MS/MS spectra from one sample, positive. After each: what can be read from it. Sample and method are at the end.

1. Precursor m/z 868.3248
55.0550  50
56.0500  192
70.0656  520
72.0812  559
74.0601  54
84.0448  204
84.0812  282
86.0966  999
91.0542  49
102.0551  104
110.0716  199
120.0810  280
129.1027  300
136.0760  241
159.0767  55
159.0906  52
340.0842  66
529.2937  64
Fragments with one fitting formula: 159.0767 C6H11N2O3+, 136.0760 C8H10NO+, 129.1027 C6H13N2O+, 120.0810 C8H10N+, 110.0716 C5H8N3+, 102.0551 C4H8NO2+, 86.0966 C5H12N+, 84.0812 C5H10N+, 84.0448 C4H6NO+, 74.0601 C3H8NO+, 72.0812 C4H10N+, 70.0656 C4H8N+, 56.0500 C3H6N+, 55.0550 C4H7+. Formula: undetermined. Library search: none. Elutes at 5.2 min.

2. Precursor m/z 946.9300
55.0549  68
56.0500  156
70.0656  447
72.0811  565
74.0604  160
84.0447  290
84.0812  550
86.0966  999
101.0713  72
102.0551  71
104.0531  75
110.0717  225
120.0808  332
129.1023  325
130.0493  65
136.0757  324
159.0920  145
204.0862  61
Fragments with one fitting formula: 159.0920 C10H11N2+, 136.0757 C8H10NO+, 129.1023 C6H13N2O+, 120.0808 C8H10N+, 110.0717 C5H8N3+, 102.0551 C4H8NO2+, 101.0713 C4H9N2O+, 86.0966 C5H12N+, 84.0812 C5H10N+, 84.0447 C4H6NO+, 74.0604 C3H8NO+, 72.0811 C4H10N+, 70.0656 C4H8N+, 56.0500 C3H6N+, 55.0549 C4H7+. Formula: undetermined. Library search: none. Elutes at 4.9 min.

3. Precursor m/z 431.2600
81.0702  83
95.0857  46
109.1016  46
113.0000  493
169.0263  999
Fragments with one fitting formula: 81.0702 C6H9+. Tentative formulas, best first: C24H40NaO3S+, score 0.12. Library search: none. Elutes at 6.8 min.

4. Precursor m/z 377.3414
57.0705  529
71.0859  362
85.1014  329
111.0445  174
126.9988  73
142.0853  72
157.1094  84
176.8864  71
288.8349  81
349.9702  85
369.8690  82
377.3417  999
Tentatively 5-Nonadecylresorcinol, CCCCCCCCCCCCCCCCCCCc1cc(O)cc(O)c1 or a related isomer (C25H44O2, [M+H]+). Class: Phenols. Elutes at 9.3 min.
Peak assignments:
- 377.3417 = precursor
- 111.0445 = C6H7O2+
- 85.1014 = C6H13+
- 71.0859 = C5H11+
- 57.0705 = C4H9+
Ranked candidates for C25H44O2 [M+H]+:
- 5-Nonadecylresorcinol, CCCCCCCCCCCCCCCCCCCc1cc(O)cc(O)c1 0.56
- none of these 0.44

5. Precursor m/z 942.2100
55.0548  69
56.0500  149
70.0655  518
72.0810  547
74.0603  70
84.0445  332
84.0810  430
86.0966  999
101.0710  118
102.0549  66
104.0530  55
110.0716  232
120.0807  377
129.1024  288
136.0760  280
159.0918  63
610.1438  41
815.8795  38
Fragments with one fitting formula: 159.0918 C10H11N2+, 136.0760 C8H10NO+, 129.1024 C6H13N2O+, 120.0807 C8H10N+, 110.0716 C5H8N3+, 102.0549 C4H8NO2+, 101.0710 C4H9N2O+, 86.0966 C5H12N+, 84.0810 C5H10N+, 84.0445 C4H6NO+, 74.0603 C3H8NO+, 72.0810 C4H10N+, 70.0655 C4H8N+, 56.0500 C3H6N+, 55.0548 C4H7+. Formula: undetermined. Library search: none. Elutes at 4.9 min.

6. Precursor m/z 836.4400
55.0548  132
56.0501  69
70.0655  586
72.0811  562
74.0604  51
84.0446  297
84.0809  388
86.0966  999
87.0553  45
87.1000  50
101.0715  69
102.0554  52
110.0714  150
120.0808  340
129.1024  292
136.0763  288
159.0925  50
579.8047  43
Fragments with one fitting formula: 159.0925 C10H11N2+, 136.0763 C8H10NO+, 129.1024 C6H13N2O+, 120.0808 C8H10N+, 110.0714 C5H8N3+, 102.0554 C4H8NO2+, 101.0715 C4H9N2O+, 86.0966 C5H12N+, 84.0809 C5H10N+, 84.0446 C4H6NO+, 74.0604 C3H8NO+, 72.0811 C4H10N+, 70.0655 C4H8N+, 56.0501 C3H6N+, 55.0548 C4H7+. Formula: undetermined. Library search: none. Elutes at 5.0 min.

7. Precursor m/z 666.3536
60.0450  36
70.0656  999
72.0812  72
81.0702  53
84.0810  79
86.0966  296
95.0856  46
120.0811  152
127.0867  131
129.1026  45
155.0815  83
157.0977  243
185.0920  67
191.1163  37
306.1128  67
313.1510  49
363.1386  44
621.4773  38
Fragments with one fitting formula: 157.0977 C7H13N2O2+, 127.0867 C6H11N2O+, 120.0811 C8H10N+, 86.0966 C5H12N+, 84.0810 C5H10N+, 81.0702 C6H9+, 72.0812 C4H10N+, 70.0656 C4H8N+. Formula: undetermined. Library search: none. Elutes at 5.5 min.

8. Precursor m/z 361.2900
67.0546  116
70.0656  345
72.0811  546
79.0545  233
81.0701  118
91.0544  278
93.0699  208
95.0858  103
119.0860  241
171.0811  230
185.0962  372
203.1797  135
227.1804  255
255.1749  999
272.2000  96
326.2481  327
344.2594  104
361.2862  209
Fragments with one fitting formula: 119.0860 C9H11+, 95.0858 C7H11+, 93.0699 C7H9+, 91.0544 C7H7+, 81.0701 C6H9+, 79.0545 C6H7+, 72.0811 C4H10N+, 70.0656 C4H8N+, 67.0546 C5H7+. Formula: undetermined. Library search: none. Elutes at 5.2 min.

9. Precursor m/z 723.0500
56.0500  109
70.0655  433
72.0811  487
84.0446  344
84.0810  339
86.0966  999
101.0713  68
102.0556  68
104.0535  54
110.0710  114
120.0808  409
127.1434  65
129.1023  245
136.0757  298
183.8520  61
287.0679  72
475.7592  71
Fragments with one fitting formula: 136.0757 C8H10NO+, 129.1023 C6H13N2O+, 120.0808 C8H10N+, 110.0710 C5H8N3+, 102.0556 C4H8NO2+, 101.0713 C4H9N2O+, 86.0966 C5H12N+, 84.0810 C5H10N+, 84.0446 C4H6NO+, 72.0811 C4H10N+, 70.0655 C4H8N+, 56.0500 C3H6N+. Formula: undetermined. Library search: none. Elutes at 4.9 min.

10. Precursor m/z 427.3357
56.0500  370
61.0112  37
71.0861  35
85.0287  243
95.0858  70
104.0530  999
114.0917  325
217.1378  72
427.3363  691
Tentative composition C24H47N2O2S+. This ion alone may not settle the call. Elutes at 7.3 min.
Peak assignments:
- 427.3363 = precursor
- 217.1378 = C10H21N2OS+
- 114.0917 = C6H12NO+
- 104.0530 = C4H10NS+
- 95.0858 = C7H11+
- 85.0287 = C4H5O2+
- 56.0500 = C3H6N+

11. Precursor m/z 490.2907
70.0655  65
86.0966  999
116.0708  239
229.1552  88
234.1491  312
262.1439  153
Tentative composition C26H40N3O6+. Class: Carboxylic acids and derivatives. Elutes at 4.5 min.
Peak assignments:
- 262.1439 = C15H20NO3+
- 234.1491 = C14H20NO2+
- 229.1552 = C11H21N2O3+
- 116.0708 = C5H10NO2+
- 86.0966 = C5H12N+
- 70.0655 = C4H8N+

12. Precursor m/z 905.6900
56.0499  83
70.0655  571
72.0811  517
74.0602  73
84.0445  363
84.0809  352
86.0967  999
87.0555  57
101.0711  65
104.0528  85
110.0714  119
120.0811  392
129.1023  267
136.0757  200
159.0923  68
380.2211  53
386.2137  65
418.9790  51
Fragments with one fitting formula: 159.0923 C10H11N2+, 136.0757 C8H10NO+, 129.1023 C6H13N2O+, 120.0811 C8H10N+, 110.0714 C5H8N3+, 101.0711 C4H9N2O+, 87.0555 C3H7N2O+, 86.0967 C5H12N+, 84.0809 C5H10N+, 84.0445 C4H6NO+, 74.0602 C3H8NO+, 72.0811 C4H10N+, 70.0655 C4H8N+, 56.0499 C3H6N+. Formula: undetermined. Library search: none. Elutes at 5.2 min.

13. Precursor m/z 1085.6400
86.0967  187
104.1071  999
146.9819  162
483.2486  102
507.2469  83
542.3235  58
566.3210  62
Fragments with one fitting formula: 104.1071 C5H14NO+, 86.0967 C5H12N+. Formula: undetermined. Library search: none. Elutes at 6.0 min.

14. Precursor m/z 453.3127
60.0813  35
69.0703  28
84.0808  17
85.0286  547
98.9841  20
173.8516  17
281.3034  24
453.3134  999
Fragments with one fitting formula: 85.0286 C4H5O2+, 69.0703 C5H9+, 60.0813 C3H10N+. Tentative formulas, best first: C28H41N2O3+, score 0.23. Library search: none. Elutes at 6.8 min.

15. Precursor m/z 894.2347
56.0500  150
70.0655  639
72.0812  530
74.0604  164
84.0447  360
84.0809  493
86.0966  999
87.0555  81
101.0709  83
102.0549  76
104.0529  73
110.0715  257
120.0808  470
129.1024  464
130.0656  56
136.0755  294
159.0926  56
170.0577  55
Fragments with one fitting formula: 159.0926 C10H11N2+, 130.0656 C9H8N+, 129.1024 C6H13N2O+, 120.0808 C8H10N+, 110.0715 C5H8N3+, 102.0549 C4H8NO2+, 101.0709 C4H9N2O+, 87.0555 C3H7N2O+, 86.0966 C5H12N+, 84.0809 C5H10N+, 84.0447 C4H6NO+, 74.0604 C3H8NO+, 72.0812 C4H10N+, 70.0655 C4H8N+, 56.0500 C3H6N+. Formula: undetermined. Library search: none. Elutes at 4.9 min.

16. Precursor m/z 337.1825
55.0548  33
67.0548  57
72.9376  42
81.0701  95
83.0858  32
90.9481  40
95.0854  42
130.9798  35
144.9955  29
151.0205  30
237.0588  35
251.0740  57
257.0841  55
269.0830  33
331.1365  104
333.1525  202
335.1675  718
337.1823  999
Fragments with one fitting formula: 95.0854 C7H11+, 81.0701 C6H9+, 67.0548 C5H7+. Tentative formulas, best first: C19H29O3S+, score 0.18. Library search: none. Elutes at 7.0 min.

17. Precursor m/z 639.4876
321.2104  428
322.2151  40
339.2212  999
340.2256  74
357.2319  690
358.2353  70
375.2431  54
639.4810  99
Tentative formulas, best first: C34H73O6P2+, score 0.35. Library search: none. Elutes at 7.0 min.

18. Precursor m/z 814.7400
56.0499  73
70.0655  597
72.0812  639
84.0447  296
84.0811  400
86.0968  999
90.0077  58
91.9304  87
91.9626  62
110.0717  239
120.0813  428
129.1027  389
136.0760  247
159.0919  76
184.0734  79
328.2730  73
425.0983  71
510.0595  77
Fragments with one fitting formula: 159.0919 C10H11N2+, 136.0760 C8H10NO+, 129.1027 C6H13N2O+, 120.0813 C8H10N+, 110.0717 C5H8N3+, 86.0968 C5H12N+, 84.0811 C5H10N+, 84.0447 C4H6NO+, 72.0812 C4H10N+, 70.0655 C4H8N+, 56.0499 C3H6N+. Formula: undetermined. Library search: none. Elutes at 5.4 min.

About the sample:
Species: Mus musculus
MS platform: Q Exactive
Preparation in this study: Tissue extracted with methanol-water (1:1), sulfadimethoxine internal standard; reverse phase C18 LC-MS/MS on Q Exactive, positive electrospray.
Material: colon
Extract: methanol-water (1:1)
Method: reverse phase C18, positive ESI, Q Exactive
Dataset: ABX 3D Mouse Plates 1-16
Tags: 3DMouse
